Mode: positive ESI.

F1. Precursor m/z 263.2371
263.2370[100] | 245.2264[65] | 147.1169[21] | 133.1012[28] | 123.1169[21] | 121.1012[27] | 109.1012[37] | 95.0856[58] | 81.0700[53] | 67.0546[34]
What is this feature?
The ion is C18H31O+. (p = 1.00). RT 478 s.
Peak formulas, by exact mass: 67.0546: C5H7+ | 81.0700: C6H9+ | 95.0856: C7H11+ | 109.1012: C8H13+ | 123.1169: C9H15+ | 245.2264: C18H29+ (H2O lost) | 263.2370: C18H31O+ precursor

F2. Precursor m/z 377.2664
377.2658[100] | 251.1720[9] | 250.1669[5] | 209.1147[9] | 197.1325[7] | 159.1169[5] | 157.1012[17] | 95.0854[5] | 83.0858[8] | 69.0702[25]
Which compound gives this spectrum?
Best ion formula, uncertain: C21H38NaO4+. This ion alone may not settle the call. (p = 0.59). RT 474 s.
Peak formulas, by exact mass: 69.0702: C5H9+ | 83.0858: C6H11+ | 95.0854: C7H11+ | 157.1012: C12H13+ | 159.1169: C12H15+ | 197.1325: C15H17+ | 209.1147: C10H18NaO3+ | 377.2658: C21H38NaO4+ precursor

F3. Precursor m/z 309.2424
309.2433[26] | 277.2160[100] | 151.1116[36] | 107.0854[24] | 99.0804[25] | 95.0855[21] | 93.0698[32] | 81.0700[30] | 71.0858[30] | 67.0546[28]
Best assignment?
Likely the lipid FA 18:3;O methyl ester (C19H32O3, [M+H]+). (p = 0.74). RT 468 s.
Peak formulas, by exact mass: 67.0546: C5H7+ | 71.0858: C5H11+ | 81.0700: C6H9+ | 93.0698: C7H9+ | 95.0855: C7H11+ | 99.0804: C6H11O+ | 107.0854: C8H11+ | 151.1116: C10H15O+ | 277.2160: C18H29O2+ (CH4O lost) | 309.2433: C19H33O3+ precursor

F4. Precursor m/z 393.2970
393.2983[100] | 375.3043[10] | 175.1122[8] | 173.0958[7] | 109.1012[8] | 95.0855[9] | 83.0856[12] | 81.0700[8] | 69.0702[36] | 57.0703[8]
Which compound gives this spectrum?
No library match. Formula: undetermined. Fragments with one fitting formula: 109.1012 C8H13+, 95.0855 C7H11+, 83.0856 C6H11+, 81.0700 C6H9+, 69.0702 C5H9+, 57.0703 C4H9+. RT 502 s.

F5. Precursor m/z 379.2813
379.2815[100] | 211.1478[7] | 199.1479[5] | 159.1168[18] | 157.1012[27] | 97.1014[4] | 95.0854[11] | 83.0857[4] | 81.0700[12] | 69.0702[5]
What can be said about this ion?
Tentatively the lipid MG 18:1 (C21H40O4, [M+Na]+). This ion alone may not settle the call. (p = 0.64). RT 471 s.
Peak formulas, by exact mass: 69.0702: C5H9+ | 81.0700: C6H9+ | 83.0857: C6H11+ | 95.0854: C7H11+ | 97.1014: C7H13+ | 157.1012: C12H13+ | 159.1168: C12H15+ | 199.1479: C15H19+ | 379.2815: C21H40NaO4+ precursor

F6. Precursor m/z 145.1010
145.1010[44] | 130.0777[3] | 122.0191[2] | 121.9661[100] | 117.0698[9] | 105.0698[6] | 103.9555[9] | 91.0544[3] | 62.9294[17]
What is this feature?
The ion is C11H13+. A better scan would help confirm this. Some main peaks are unassigned, so the spectrum may be mixed. RT 472 s.

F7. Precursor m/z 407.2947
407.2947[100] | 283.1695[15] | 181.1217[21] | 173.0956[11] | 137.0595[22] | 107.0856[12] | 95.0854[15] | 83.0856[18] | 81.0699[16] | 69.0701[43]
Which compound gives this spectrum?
Best ion formula, uncertain: C28H39O2+. (p = 0.77). RT 511 s.
Peak formulas, by exact mass: 69.0701: C5H9+ | 81.0699: C6H9+ | 83.0856: C6H11+ | 95.0854: C7H11+ | 107.0856: C8H11+ | 137.0595: C8H9O2+ | 173.0956: C12H13O+ | 181.1217: C11H17O2+ | 283.1695: C19H23O2+ | 407.2947: C28H39O2+ precursor

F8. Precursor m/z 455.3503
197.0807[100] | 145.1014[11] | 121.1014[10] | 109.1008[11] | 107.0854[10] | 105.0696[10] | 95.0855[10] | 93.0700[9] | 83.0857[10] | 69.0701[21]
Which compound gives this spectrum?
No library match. Formula: undetermined. Fragments with one fitting formula: 109.1008 C8H13+, 107.0854 C8H11+, 105.0696 C8H9+, 95.0855 C7H11+, 93.0700 C7H9+, 83.0857 C6H11+, 69.0701 C5H9+. RT 464 s.

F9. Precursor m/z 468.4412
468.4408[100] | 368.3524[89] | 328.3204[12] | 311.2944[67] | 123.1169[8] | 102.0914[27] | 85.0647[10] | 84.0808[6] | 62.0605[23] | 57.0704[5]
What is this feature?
Likely CCCCCCCCCCCCCCCCCC(=O)OCCN1C(C)(C)CC(O)CC1(C)C or a close isomer (C29H57NO3, [M+H]+). (p = 0.72). RT 487 s.
Chance of each structure for C29H57NO3 [M+H]+: 72% CCCCCCCCCCCCCCCCCC(=O)OCCN1C(C)(C)CC(O)CC1(C)C | 28% none of these
Peak formulas, by exact mass: 57.0704: C4H9+ | 62.0605: C2H8NO+ | 84.0808: C5H10N+ | 85.0647: C5H9O+ | 102.0914: C5H12NO+ | 123.1169: C9H15+ | 311.2944: C20H39O2+ | 328.3204: C20H42NO2+ | 368.3524: C23H46NO2+ | 468.4408: C29H58NO3+ precursor

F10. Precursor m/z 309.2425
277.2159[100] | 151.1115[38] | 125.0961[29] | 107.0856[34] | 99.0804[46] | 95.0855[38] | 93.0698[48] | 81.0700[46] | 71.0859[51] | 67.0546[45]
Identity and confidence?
Tentatively the lipid FA 18:3;O methyl ester (C19H32O3, [M+H]+). (p = 0.62). RT 502 s.
Peak formulas, by exact mass: 67.0546: C5H7+ | 71.0859: C5H11+ | 81.0700: C6H9+ | 93.0698: C7H9+ | 95.0855: C7H11+ | 99.0804: C6H11O+ | 107.0856: C8H11+ | 125.0961: C8H13O+ | 151.1115: C10H15O+ | 277.2159: C18H29O2+ (CH4O lost)

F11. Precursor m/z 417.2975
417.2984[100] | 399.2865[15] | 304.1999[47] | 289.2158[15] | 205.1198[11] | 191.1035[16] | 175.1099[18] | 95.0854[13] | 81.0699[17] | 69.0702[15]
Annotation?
Likely formula C24H42O4 ([M+Na]+, ion C24H42NaO4+). (p = 0.75). RT 461 s.
Peak formulas, by exact mass: 69.0702: C5H9+ | 81.0699: C6H9+ | 95.0854: C7H11+ | 175.1099: C10H16NaO+ | 191.1035: C10H16NaO2+ | 205.1198: C11H18NaO2+ | 289.2158: C19H29O2+ | 399.2865: C24H40NaO3+ (H2O lost) | 417.2984: C24H42NaO4+ precursor

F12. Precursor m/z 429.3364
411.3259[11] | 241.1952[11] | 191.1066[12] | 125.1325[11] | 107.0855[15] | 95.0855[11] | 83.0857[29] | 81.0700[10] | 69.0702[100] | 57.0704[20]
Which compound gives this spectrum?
[M+H]+ of C28H44O3; best candidate, uncertain: Ergosterol peroxide, CC(C)C(C)C=CC(C)C1CCC2C1(C)CCC1C23C=CC2(CC(O)CCC12C)OO3. (p = 0.68). RT 478 s.
Chance of each structure for C28H44O3 [M+H]+: 68% Ergosterol peroxide, CC(C)C(C)C=CC(C)C1CCC2C1(C)CCC1C23C=CC2(CC(O)CCC12C)OO3 | 8% 3beta,5alpha-dihydroxyergosta-7,22-dien-6-one, CC(C)C(C)C=CC(C)C1CCC2C3=CC(=O)C4(O)CC(O)CCC4(C)C3CCC21C | 6% CC(C)C(C)C=CC(C)C1CCC2C3C4=CC5(CC(O)CCC5(C)C3CCC12C)OO4 | 4% CC1=C(C2C=C3C(CCC4(C)C3CCC4C(C)C=CC(C)C(C)C)OO2)CC(O)CC1 | 14% none of these
Peak formulas, by exact mass: 57.0704: C4H9+ | 69.0702: C5H9+ | 81.0700: C6H9+ | 83.0857: C6H11+ | 95.0855: C7H11+ | 107.0855: C8H11+ | 125.1325: C9H17+ | 191.1066: C12H15O2+ | 241.1952: C18H25+ | 411.3259: C28H43O2+ (H2O lost)

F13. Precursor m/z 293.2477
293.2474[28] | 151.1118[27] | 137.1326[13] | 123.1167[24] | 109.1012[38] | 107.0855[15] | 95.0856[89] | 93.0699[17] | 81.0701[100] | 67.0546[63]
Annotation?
Tentatively the lipid FA 18:3 methyl ester (C19H32O2, [M+H]+). (p = 0.59). RT 496 s.
Peak formulas, by exact mass: 67.0546: C5H7+ | 81.0701: C6H9+ | 93.0699: C7H9+ | 95.0856: C7H11+ | 107.0855: C8H11+ | 109.1012: C8H13+ | 123.1167: C9H15+ | 137.1326: C10H17+ | 151.1118: C10H15O+ | 293.2474: C19H33O2+ precursor

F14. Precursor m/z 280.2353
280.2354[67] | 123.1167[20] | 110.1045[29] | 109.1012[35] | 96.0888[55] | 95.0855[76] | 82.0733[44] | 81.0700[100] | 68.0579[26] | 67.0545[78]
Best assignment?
The ion is C18H31O2+. The selected precursor is its M+1 isotope peak. (p = 0.98). RT 459 s.

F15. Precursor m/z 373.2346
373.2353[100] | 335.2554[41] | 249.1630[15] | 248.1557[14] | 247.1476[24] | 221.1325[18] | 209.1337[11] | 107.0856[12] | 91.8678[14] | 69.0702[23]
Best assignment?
The ion is C21H34NaO4+. This ion alone may not settle the call. RT 483 s.

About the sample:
Source given for the study: environmental samples
Acquired on: Q Exactive
Study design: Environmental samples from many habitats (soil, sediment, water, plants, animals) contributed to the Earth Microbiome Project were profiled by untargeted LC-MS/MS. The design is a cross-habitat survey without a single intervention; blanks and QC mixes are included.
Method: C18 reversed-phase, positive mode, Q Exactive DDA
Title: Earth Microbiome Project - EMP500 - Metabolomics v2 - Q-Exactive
